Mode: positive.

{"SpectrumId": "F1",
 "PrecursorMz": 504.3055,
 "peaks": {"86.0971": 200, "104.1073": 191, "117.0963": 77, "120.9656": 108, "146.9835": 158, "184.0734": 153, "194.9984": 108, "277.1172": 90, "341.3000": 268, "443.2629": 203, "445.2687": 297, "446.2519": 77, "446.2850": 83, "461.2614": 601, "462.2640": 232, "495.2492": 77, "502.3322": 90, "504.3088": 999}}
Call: A weak lead: LPE 18:0, C23H48NO7P, [M+Na]+. It comes off at 6.6 min.
Fragment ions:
  86.0971 C5H12N+
  104.1073 C5H14NO+
  146.9835 C4H4O4P+
  341.3000 C21H41O3+ (C2H7NNaO4P lost)
  461.2614 C21H43NaO7P+ (C2H5N lost)
  504.3088 precursor

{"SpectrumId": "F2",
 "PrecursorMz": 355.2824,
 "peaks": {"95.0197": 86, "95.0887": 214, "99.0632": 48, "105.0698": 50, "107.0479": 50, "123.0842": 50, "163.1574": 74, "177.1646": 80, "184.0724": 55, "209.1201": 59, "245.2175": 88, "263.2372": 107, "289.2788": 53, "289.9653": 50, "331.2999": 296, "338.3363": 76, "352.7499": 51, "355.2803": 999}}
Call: Ion formula probably C21H39O4+. It comes off at 6.6 min.

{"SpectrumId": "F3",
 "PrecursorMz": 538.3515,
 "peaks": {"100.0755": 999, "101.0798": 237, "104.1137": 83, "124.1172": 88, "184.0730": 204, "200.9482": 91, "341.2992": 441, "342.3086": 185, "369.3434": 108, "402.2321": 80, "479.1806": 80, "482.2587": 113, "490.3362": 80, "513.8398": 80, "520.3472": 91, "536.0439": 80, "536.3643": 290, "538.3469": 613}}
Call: Ion formula probably C26H53NO8P+. This scan alone may not settle the call. It comes off at 6.7 min.
Ranked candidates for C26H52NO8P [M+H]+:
  0.27 CCCCCCCCCCCCCCCCCC(=O)OCC(O)COP(=O)(O)OCCNC(=O)CC
  0.73 none of these
Fragment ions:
  100.0755 C5H10NO+
  538.3469 precursor

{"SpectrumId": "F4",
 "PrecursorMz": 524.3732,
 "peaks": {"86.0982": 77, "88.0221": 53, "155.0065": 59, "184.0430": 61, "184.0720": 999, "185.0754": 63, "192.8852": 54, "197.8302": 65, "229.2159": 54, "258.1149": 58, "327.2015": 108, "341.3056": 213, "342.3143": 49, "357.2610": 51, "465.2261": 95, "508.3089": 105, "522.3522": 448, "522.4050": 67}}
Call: Ion formula probably C26H55NO7P+. Likely class: Glycerophospholipids. It comes off at 6.7 min.
Fragment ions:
  184.0720 C5H15NO4P+
  229.2159 C14H29O2+
  341.3056 C21H41O3+ (C5H14NO4P lost)
  342.3143 C24H40N+ (C2H15O7P lost)

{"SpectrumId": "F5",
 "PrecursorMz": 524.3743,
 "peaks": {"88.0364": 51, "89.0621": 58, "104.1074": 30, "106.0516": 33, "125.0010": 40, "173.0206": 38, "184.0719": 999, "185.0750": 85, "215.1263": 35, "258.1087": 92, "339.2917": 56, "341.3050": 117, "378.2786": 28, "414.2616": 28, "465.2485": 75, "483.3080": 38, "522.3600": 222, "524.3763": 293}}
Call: Composition C26H55NO7P+; not identified further. Likely class: Glycerophospholipids. This scan alone may not settle the call. It comes off at 6.7 min.
Fragment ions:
  184.0719 C5H15NO4P+
  341.3050 C21H41O3+ (C5H14NO4P lost)

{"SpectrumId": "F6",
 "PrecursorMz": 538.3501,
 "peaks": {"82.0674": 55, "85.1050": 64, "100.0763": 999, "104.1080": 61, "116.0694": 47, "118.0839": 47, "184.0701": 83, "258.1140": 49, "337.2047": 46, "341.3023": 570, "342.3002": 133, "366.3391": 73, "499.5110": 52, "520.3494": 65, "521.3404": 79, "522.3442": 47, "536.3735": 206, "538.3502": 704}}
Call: Ion formula probably C26H53NO8P+. This scan alone may not settle the call. It comes off at 6.7 min.
Ranked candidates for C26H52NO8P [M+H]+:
  0.31 CCCCCCCCCCCCCCCCCC(=O)OCC(O)COP(=O)(O)OCCNC(=O)CC
  0.69 none of these
Fragment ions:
  100.0763 C5H10NO+
  104.1080 C5H14NO+
  116.0694 C5H10NO2+
  258.1140 C15H16NO3+
  341.3023 C21H41O3+ (C5H12NO5P lost)
  342.3002 C20H40NO3+ (C6H13O5P lost)
  538.3502 precursor

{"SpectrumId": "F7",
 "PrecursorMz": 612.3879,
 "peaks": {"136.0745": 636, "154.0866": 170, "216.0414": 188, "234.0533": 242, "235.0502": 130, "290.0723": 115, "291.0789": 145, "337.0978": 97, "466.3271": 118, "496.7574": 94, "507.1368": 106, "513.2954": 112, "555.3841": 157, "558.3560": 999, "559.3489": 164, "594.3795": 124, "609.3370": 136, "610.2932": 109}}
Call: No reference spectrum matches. Formula candidates: C29H59NO10P+ (80% of fragment height); C36H54NO7+ (72% of fragment height). Top candidate: [M+H]+ of C29H58NO10P. Assuming C29H59NO10P+: assigned ions: 594.3795 C29H57NO9P+, 513.2954 C27H46O7P+, 466.3271 C23H49NO6P+, 235.0502 C12H12O3P+, 154.0866 C8H12NO2+, 136.0745 C8H10NO+. Precursor loses H2O to 594.3795, 3 H2O to 558.3560, C6H10O4 to 466.3271. It comes off at 6.7 min.

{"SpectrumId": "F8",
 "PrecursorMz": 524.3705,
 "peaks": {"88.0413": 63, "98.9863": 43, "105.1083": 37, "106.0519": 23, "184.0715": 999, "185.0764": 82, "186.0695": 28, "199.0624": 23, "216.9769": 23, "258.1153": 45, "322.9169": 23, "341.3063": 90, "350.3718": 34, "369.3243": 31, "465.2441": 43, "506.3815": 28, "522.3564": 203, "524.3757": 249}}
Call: Ion formula probably C26H55NO7P+. Likely class: Glycerophospholipids. It comes off at 6.7 min.
Fragment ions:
  184.0715 C5H15NO4P+

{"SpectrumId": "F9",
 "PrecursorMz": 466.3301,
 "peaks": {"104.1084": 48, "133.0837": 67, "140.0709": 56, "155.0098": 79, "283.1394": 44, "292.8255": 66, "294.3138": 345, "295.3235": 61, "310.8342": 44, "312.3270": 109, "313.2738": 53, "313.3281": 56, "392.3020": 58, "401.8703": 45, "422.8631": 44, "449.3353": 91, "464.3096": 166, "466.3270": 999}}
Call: Composition C23H49NO6P+; not identified further. This scan alone may not settle the call. It comes off at 6.8 min.

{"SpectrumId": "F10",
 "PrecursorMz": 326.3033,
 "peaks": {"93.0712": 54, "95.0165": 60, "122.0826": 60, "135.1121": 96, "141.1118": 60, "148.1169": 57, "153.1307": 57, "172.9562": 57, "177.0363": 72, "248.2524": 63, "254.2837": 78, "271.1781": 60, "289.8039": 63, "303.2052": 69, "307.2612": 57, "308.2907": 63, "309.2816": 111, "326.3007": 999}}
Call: Composition C20H40NO2+; not identified further. It comes off at 6.8 min.

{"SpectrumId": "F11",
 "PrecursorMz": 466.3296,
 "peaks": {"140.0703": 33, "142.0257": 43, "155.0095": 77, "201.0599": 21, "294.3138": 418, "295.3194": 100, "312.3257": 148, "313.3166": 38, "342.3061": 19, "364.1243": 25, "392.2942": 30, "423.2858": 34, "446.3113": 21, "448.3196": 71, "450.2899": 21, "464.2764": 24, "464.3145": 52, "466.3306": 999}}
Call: Likely formula C23H48NO6P ([M+H]+, ion C23H49NO6P+). Likely class: Glycerophospholipids. It comes off at 6.8 min.
Fragment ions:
  140.0703 C7H10NO2+
  142.0257 C2H9NO4P+
  155.0095 C3H8O5P+
  294.3138 C20H40N+ (C3H9O6P lost)
  312.3257 C20H42NO+ (C3H7O5P lost)
  392.2942 C20H43NO4P+ (C3H6O2 lost)
  423.2858 C21H44O6P+ (C2H5N lost)
  448.3196 C23H47NO5P+ (H2O lost)
  466.3306 precursor

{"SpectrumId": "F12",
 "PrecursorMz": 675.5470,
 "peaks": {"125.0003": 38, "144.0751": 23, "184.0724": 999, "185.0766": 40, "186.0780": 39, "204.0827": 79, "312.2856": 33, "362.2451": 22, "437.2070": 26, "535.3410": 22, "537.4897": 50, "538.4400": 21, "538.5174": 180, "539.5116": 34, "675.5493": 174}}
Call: Ion formula probably C37H76N2O6P+. This scan alone may not settle the call. It comes off at 6.8 min.
Fragment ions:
  184.0724 C5H15NO4P+
  538.5174 C34H68NO3+ (C3H8NO3P lost)

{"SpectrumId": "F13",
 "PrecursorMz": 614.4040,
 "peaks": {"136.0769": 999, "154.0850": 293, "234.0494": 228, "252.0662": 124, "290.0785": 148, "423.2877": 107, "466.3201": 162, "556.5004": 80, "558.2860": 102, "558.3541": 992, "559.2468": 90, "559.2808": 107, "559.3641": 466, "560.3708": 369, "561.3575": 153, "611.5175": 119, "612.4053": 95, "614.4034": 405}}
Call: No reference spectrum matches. No confident formula. Precursor loses 3 H2O to 560.3708. It comes off at 6.8 min.

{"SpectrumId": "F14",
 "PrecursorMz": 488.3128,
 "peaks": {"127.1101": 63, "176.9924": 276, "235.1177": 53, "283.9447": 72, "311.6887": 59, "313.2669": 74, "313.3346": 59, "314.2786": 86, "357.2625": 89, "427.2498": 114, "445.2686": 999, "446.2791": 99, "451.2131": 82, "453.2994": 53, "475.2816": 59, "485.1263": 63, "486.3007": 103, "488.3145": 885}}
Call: A weak lead: LPE O-18:1, C23H48NO6P, [M+Na]+. This scan alone may not settle the call. It comes off at 6.9 min.
Fragment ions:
  127.1101 C8H15O+
  445.2686 C21H43NaO6P+ (C2H5N lost)
  488.3145 precursor

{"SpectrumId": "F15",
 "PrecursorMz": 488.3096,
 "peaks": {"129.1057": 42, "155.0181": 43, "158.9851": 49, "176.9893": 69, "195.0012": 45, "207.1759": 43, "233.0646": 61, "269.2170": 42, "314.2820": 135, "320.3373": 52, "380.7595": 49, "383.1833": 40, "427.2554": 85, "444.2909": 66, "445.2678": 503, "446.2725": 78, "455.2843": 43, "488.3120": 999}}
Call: A weak lead: LPE O-18:1, C23H48NO6P, [M+Na]+. It comes off at 6.9 min.
Fragment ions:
  158.9851 C5H4O4P+
  195.0012 C3H9NaO6P+
  427.2554 C21H41NaO5P+ (C2H7NO lost)
  445.2678 C21H43NaO6P+ (C2H5N lost)
  488.3120 precursor

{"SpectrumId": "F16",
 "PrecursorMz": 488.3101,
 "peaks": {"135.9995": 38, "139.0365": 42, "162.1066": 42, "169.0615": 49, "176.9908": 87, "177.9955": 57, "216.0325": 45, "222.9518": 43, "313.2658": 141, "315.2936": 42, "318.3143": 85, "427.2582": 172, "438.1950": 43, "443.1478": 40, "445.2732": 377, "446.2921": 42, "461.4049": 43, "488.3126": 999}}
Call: Ion formula probably C23H48NNaO6P+. It comes off at 6.9 min.

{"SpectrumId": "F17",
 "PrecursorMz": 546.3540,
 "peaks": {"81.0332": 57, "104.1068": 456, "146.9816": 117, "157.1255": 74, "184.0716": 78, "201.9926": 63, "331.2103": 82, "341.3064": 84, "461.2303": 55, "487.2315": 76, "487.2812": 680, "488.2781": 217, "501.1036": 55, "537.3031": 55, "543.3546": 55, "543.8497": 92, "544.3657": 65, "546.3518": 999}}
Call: A weak lead: LPC 18:0, C26H54NO7P, [M+Na]+. It comes off at 6.9 min.
Fragment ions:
  81.0332 C5H5O+
  104.1068 C5H14NO+
  146.9816 C2H5NaO4P+
  487.2812 C23H45NaO7P+ (C3H9N lost)
  546.3518 precursor

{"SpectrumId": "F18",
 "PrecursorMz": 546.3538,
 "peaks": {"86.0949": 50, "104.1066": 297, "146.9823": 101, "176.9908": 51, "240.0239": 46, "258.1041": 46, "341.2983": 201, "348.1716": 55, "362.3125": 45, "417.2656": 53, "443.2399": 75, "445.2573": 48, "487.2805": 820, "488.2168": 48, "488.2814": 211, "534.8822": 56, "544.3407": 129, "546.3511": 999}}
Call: A weak lead: LPC 18:0, C26H54NO7P, [M+Na]+. It comes off at 6.9 min.
Fragment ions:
  86.0949 C5H12N+
  104.1066 C5H14NO+
  176.9908 C3H7NaO5P+
  487.2805 C23H45NaO7P+ (C3H9N lost)
  546.3511 precursor

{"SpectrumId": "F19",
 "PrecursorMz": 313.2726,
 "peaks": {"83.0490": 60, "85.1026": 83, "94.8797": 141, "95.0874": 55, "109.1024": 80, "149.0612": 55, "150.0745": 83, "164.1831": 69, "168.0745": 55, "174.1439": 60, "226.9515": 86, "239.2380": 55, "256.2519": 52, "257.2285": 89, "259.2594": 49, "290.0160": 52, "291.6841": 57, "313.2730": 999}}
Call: Ion formula probably C19H37O3+. This scan alone may not settle the call. It comes off at 6.9 min.

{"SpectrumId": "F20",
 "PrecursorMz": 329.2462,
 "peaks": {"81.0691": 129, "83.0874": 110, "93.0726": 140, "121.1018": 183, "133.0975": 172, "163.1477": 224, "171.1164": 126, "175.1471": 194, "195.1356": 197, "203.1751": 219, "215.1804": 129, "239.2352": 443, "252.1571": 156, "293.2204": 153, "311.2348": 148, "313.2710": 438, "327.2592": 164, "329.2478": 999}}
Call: Ion formula probably C22H33O2+. It comes off at 7.0 min.

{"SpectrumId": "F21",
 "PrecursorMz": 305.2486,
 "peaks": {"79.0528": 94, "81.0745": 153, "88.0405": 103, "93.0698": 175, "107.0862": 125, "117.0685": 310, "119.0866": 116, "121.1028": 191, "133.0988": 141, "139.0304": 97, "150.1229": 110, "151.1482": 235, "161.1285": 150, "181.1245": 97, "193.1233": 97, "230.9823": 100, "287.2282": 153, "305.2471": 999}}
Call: Ion formula probably C20H33O2+. It comes off at 7.1 min.

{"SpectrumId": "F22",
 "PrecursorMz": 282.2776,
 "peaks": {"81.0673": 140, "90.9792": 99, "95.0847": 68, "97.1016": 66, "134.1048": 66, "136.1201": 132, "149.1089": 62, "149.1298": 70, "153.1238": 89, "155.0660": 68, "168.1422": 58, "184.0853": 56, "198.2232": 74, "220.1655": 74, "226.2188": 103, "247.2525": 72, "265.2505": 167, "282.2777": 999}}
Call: Ion formula probably C18H36NO+. It comes off at 7.1 min.

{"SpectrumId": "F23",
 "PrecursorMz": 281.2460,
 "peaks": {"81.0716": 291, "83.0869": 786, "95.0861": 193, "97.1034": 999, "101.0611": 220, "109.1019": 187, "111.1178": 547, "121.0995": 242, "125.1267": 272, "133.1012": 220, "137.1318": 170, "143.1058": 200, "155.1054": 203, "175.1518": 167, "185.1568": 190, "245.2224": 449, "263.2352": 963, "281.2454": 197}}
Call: Likely formula C18H32O2 ([M+H]+, ion C18H33O2+). Likely class: Fatty Acyls. It comes off at 7.1 min.
Fragment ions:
  83.0869 C6H11+ (C12H22O2 lost)
  95.0861 C7H11+ (C11H22O2 lost)
  109.1019 C8H13+ (C10H20O2 lost)
  111.1178 C8H15+ (C10H18O2 lost)
  121.0995 C9H13+ (C9H20O2 lost)
  133.1012 C10H13+ (C8H20O2 lost)
  137.1318 C10H17+ (C8H16O2 lost)
  143.1058 C8H15O2+ (C10H18 lost)
  155.1054 C9H15O2+ (C9H18 lost)
  263.2352 C18H31O+ (H2O lost)
  281.2454 precursor

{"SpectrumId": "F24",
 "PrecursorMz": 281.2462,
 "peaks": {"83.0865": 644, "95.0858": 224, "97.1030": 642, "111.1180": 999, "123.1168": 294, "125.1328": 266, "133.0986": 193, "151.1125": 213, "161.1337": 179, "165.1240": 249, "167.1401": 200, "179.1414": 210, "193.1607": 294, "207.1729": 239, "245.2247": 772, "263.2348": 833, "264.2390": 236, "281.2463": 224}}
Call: A weak lead: FA 18:2, C18H32O2, [M+H]+. It comes off at 7.2 min.
Fragment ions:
  83.0865 C6H11+ (C12H22O2 lost)
  95.0858 C7H11+ (C11H22O2 lost)
  111.1180 C8H15+ (C10H18O2 lost)
  123.1168 C9H15+ (C9H18O2 lost)
  125.1328 C9H17+ (C9H16O2 lost)
  151.1125 C10H15O+ (C8H18O lost)
  179.1414 C12H19O+ (C6H14O lost)
  207.1729 C14H23O+ (C4H10O lost)
  245.2247 C18H29+ (2 H2O lost)
  263.2348 C18H31O+ (H2O lost)
  281.2463 precursor

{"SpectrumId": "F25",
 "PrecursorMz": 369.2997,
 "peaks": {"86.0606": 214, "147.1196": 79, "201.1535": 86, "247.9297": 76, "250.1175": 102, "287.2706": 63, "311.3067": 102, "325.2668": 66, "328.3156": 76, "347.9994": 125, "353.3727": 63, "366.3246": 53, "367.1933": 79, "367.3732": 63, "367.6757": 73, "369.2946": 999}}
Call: Ion formula probably C22H41O4+. This scan alone may not settle the call. It comes off at 7.2 min.

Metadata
Source: Homo sapiens
Instrument: impact
Study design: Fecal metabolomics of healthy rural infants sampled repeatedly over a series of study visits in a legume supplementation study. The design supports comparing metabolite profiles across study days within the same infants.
Material: feces
Extract: ethanol-water (9:1)
Time: day 0
Clinical group: healthy
Method: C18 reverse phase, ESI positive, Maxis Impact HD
Project: Malawi Legume Study
